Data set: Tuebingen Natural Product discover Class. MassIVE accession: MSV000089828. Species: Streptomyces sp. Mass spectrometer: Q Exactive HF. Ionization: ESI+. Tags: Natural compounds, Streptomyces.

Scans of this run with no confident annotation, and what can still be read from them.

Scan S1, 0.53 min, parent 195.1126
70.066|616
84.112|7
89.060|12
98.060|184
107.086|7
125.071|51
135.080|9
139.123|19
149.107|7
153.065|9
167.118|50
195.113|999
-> [M+H]+ of C10H14N2O2; probably O=C1C2CCCN2C(=O)C2CCCN12 or a near isomer.
Peaks: m/z 195.113 C10H15N2O2+ (precursor); m/z 167.118 C9H15N2O+ (loss of CO); m/z 125.071 C6H9N2O+ (loss of C4H6O); m/z 98.060 C5H8NO+ (loss of C5H7NO); m/z 70.066 C4H8N+
Structure candidates for C10H14N2O2 [M+H]+, most likely first: 74% O=C1C2CCCN2C(=O)C2CCCN12; 26% something else

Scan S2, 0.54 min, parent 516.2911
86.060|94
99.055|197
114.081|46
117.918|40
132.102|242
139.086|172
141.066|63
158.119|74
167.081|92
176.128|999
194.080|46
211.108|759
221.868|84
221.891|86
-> By mass alone: 141.066 C6H9N2O2+, 132.102 C6H14NO2+, 99.055 C4H7N2O+, 86.060 C4H8NO+.

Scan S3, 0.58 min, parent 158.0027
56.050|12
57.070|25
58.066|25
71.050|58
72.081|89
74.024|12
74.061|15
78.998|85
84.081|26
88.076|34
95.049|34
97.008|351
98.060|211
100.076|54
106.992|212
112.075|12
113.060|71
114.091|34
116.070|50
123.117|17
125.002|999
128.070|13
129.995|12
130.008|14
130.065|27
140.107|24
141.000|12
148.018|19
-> Unassigned.

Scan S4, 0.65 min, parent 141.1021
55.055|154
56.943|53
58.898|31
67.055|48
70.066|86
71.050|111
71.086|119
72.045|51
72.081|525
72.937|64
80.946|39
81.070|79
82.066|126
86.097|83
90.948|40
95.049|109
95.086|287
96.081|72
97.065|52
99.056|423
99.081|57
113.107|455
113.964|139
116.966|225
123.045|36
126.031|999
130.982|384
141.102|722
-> The ion is C7H13N2O+. May be an in-source fragment.

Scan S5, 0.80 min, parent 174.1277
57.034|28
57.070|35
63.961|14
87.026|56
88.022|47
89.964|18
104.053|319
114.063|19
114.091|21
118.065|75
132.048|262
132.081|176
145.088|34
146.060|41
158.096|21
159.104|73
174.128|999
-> The ion is C12H16N+.

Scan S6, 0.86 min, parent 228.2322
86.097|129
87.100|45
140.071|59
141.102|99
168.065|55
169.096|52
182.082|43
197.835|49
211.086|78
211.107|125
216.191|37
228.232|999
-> Tentative composition C14H30NO+.

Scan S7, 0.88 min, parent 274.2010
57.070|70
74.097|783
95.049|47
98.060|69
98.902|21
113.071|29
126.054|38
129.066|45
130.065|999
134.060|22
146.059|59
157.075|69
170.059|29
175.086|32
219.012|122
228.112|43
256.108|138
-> Tentative composition C14H28NO4+.
Peaks: m/z 130.065 C9H8N+; m/z 98.060 C5H8NO+; m/z 95.049 C6H7O+; m/z 74.097 C4H12N+; m/z 57.070 C4H9+

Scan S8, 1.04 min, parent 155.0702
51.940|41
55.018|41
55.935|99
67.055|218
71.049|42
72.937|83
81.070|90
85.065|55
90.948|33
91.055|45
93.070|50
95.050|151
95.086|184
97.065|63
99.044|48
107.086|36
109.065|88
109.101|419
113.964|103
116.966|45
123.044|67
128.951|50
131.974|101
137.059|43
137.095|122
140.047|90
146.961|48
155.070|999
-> The ion is C8H11O3+.
Peaks: m/z 155.070 C8H11O3+ (precursor); m/z 140.047 C7H8O3+•; m/z 137.059 C8H9O2+ (loss of H2O); m/z 123.044 C7H7O2+ (loss of CH4O); m/z 109.065 C7H9O+ (loss of CH2O2); m/z 99.044 C5H7O2+ (loss of C3H4O); m/z 97.065 C6H9O+ (loss of C2H2O2); m/z 95.050 C6H7O+ (loss of C2H4O2); m/z 93.070 C7H9+ (loss of CH2O3); m/z 91.055 C7H7+ (loss of CH2O2 + H2O); m/z 85.065 C5H9O+ (loss of C3H2O2); m/z 81.070 C6H9+ (loss of C2H2O3); m/z 71.049 C4H7O+ (loss of C4H4O2); m/z 67.055 C5H7+ (loss of C3H4O3); m/z 55.018 C3H3O+

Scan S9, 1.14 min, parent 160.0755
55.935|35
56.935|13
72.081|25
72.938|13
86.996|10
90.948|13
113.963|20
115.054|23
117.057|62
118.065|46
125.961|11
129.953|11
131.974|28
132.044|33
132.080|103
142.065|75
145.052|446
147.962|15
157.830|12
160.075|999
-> Ion C10H10NO+, likely [M+H]+ of C10H9NO; structure open.
Peaks: m/z 160.075 C10H10NO+ (precursor); m/z 145.052 C9H7NO+•; m/z 142.065 C10H8N+ (loss of H2O); m/z 132.080 C9H10N+ (loss of CO); m/z 132.044 C8H6NO+ (loss of C2H4); m/z 118.065 C8H8N+ (loss of C2H2O); m/z 117.057 C8H7N+•; m/z 115.054 C9H7+ (loss of CH3NO)

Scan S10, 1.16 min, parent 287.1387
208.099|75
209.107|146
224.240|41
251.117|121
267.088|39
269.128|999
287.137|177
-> Ion C16H19N2O3+, likely [M+H]+ of C16H18N2O3; structure open.

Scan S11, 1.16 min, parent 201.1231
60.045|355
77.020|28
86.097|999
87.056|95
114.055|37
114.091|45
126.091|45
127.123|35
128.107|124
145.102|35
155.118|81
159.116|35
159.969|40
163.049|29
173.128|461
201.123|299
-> Ion C9H17N2O3+, likely [M+H]+ of C9H16N2O3; structure open. Likely class: Carboxylic acids and derivatives.
Peaks: m/z 201.123 C9H17N2O3+ (precursor); m/z 173.128 C8H17N2O2+ (loss of CO); m/z 155.118 C8H15N2O+ (loss of CH2O2); m/z 128.107 C7H14NO+ (loss of C2H3NO2); m/z 126.091 C7H12NO+ (loss of C2H5NO2); m/z 114.091 C6H12NO+ (loss of C3H5NO2); m/z 87.056 C3H7N2O+; m/z 86.097 C5H12N+; m/z 60.045 C2H6NO+
Structure candidates, most likely first: 30% CC(C)CC1N=C(O)C(CO)N=C1O as [M+H]+; 14% Cyclo-(Ile-Ser), CCC(C)C1NC(=O)C(CO)NC1=O as [M+H]+; 5% Serylleucine, CC(C)CC(NC(=O)C(N)CO)C(=O)O as [M+H-H2O]+; 51% something else

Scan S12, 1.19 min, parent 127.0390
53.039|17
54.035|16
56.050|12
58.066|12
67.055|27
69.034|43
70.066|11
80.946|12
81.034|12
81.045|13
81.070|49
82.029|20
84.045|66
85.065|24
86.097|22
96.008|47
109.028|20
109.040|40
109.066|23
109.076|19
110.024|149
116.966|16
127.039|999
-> Neutral losses: H2O to 109.028, C2H2O3 to 53.039. By mass alone: 109.028 C6H5O2+, 96.008 C4H2NO2+, 82.029 C4H4NO+, 81.045 C4H5N2+, 67.055 C5H7+.

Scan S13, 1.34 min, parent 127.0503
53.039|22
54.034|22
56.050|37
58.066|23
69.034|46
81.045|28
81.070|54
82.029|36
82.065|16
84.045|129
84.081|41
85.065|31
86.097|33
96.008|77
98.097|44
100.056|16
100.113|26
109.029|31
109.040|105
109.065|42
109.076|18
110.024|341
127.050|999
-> Likely Thymine, Cc1cnc(O)nc1O (C5H6N2O2, [M+H]+). Likely class: Diazines.
Peaks: m/z 127.050 C5H7N2O2+ (precursor); m/z 110.024 C5H4NO2+ (loss of NH3); m/z 109.040 C5H5N2O+ (loss of H2O); m/z 96.008 C4H2NO2+ (loss of CH5N); m/z 84.045 C4H6NO+ (loss of HNCO); m/z 82.029 C4H4NO+ (loss of CH3NO); m/z 81.045 C4H5N2+ (loss of CH2O2); m/z 69.034 C4H5O+ (loss of CH2N2O); m/z 56.050 C3H6N+ (loss of C2HNO2); m/z 54.034 C3H4N+ (loss of C2H3NO2); m/z 53.039 C4H5+ (loss of CH2N2O2)
Structure candidates for C5H6N2O2 [M+H]+, most likely first: 85% Thymine, Cc1cnc(O)nc1O; 15% something else

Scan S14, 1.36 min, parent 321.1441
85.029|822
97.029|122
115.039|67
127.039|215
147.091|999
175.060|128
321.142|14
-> Ion C16H21N2O5+, likely [M+H]+ of C16H20N2O5; structure open. Likely class: Nucleoside and nucleotide analogues.
Peaks: m/z 321.142 C16H21N2O5+ (precursor); m/z 175.060 C7H11O5+; m/z 147.091 C9H11N2+; m/z 127.039 C6H7O3+; m/z 115.039 C5H7O3+; m/z 97.029 C5H5O2+; m/z 85.029 C4H5O2+
Structure candidates for C16H20N2O5 [M+H]+, most likely first: 13% CC(=O)OC1C(O)C(CO)OC1n1cnc2cc(C)c(C)cc21 (in silico); 87% something else

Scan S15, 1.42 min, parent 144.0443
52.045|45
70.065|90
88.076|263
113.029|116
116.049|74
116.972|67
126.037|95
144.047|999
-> Neutral losses: CO to 116.049. By mass alone: 116.049 C8H6N+, 70.065 C4H8N+.

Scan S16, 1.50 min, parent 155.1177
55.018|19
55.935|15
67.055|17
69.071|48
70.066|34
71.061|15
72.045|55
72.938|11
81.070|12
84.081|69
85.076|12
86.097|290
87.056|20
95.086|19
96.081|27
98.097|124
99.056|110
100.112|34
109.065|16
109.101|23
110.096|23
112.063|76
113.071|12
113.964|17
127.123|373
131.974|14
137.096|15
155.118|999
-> Ion C8H15N2O+, likely [M+H]+ of C8H14N2O; structure open.
Peaks: m/z 155.118 C8H15N2O+ (precursor); m/z 127.123 C7H15N2+ (loss of CO); m/z 110.096 C7H12N+ (loss of CH3NO); m/z 109.065 C7H9O+ (loss of CH6N2); m/z 100.112 C6H14N+ (loss of C2HNO); m/z 99.056 C4H7N2O+ (loss of C4H8); m/z 98.097 C6H12N+ (loss of C2H3NO); m/z 96.081 C6H10N+ (loss of C2H5NO); m/z 95.086 C7H11+ (loss of CH4N2O); m/z 87.056 C3H7N2O+ (loss of C5H8); m/z 86.097 C5H12N+ (loss of C3H3NO); m/z 84.081 C5H10N+ (loss of C3H5NO); m/z 72.045 C3H6NO+ (loss of C5H9N); m/z 71.061 C3H7N2+ (loss of C5H8O); m/z 70.066 C4H8N+ (loss of C4H7NO); m/z 69.071 C5H9+ (loss of C3H6N2O); m/z 67.055 C5H7+ (loss of C3H8N2O); m/z 55.018 C3H3O+

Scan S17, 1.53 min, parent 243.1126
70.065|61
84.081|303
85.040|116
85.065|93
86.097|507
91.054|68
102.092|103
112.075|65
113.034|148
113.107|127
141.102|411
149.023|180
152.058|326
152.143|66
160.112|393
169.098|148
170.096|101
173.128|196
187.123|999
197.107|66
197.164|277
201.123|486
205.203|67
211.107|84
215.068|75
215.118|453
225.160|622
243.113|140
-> The ion is C14H15N2O2+. This scan alone may not settle the call.

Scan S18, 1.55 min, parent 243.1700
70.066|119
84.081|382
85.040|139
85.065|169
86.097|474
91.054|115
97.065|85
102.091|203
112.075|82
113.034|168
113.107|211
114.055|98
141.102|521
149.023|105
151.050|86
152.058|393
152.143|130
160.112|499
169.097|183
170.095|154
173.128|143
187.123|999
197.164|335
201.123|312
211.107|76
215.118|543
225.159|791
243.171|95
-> Ion C12H23N2O3+, likely [M+H]+ of C12H22N2O3; structure open.
Peaks: m/z 243.171 C12H23N2O3+ (precursor); m/z 225.159 C12H21N2O2+ (loss of H2O); m/z 201.123 C9H17N2O3+ (loss of C3H6); m/z 197.164 C11H21N2O+ (loss of CH2O2); m/z 173.128 C8H17N2O2+ (loss of C4H6O); m/z 169.097 C8H13N2O2+ (loss of C4H10O); m/z 160.112 C11H14N+ (loss of CH9NO3); m/z 152.143 C10H18N+ (loss of C2H5NO3); m/z 141.102 C7H13N2O+; m/z 114.055 C5H8NO2+; m/z 113.107 C6H13N2+; m/z 113.034 C4H5N2O2+; m/z 112.075 C6H10NO+; m/z 102.091 C5H12NO+; m/z 97.065 C6H9O+; m/z 91.054 C7H7+; m/z 86.097 C5H12N+; m/z 85.065 C5H9O+; m/z 85.040 C3H5N2O+; m/z 84.081 C5H10N+; m/z 70.066 C4H8N+

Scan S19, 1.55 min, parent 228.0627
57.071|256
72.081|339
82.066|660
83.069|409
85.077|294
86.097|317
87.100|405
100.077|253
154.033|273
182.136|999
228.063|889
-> The ion is C11H11NNaO3+. Another ion of the same compound would help confirm this.
